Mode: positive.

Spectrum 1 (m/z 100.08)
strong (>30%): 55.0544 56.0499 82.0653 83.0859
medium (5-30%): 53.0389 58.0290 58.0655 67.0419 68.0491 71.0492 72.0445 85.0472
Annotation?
No formula scored well. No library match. It comes off at 5.7 min.

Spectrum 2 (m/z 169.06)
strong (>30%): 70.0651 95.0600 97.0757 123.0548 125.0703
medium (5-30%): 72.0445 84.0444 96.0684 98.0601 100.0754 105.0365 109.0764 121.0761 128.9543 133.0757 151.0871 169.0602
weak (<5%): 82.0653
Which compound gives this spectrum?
Small ions: 121.0761 C7H9N2+, 109.0764 C6H9N2+, 100.0754 C5H10NO+, 98.0601 C5H8NO+, 97.0757 C5H9N2+, 95.0600 C5H7N2+, 84.0444 C4H6NO+, 72.0445 C3H6NO+, 70.0651 C4H8N+. Commonly read as 70.0651 (proline immonium), though other structures fit. No formula scored well. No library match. It comes off at 5.7 min.

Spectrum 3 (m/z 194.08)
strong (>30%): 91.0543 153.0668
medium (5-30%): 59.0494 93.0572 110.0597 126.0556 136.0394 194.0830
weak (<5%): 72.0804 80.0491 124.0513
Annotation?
Small ions: 110.0597 C6H8NO+, 91.0543 C7H7+, 59.0494 C3H7O+. Commonly read as 91.0543 (benzyl or tropylium), though other structures fit. No formula scored well. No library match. It comes off at 5.8 min.

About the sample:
Species: Homo sapiens
Acquired on: Q Exactive
Study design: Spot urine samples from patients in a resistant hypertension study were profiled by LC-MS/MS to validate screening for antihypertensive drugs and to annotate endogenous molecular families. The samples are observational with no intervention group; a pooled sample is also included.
Method: pHILIC, Q Exactive, positive mode MS/MS
Extract: chloroform/methanol/water (1:3:1)
Clinical group: resistant hypertension patients
Material: urine
Smoking: ExSmoker
Study: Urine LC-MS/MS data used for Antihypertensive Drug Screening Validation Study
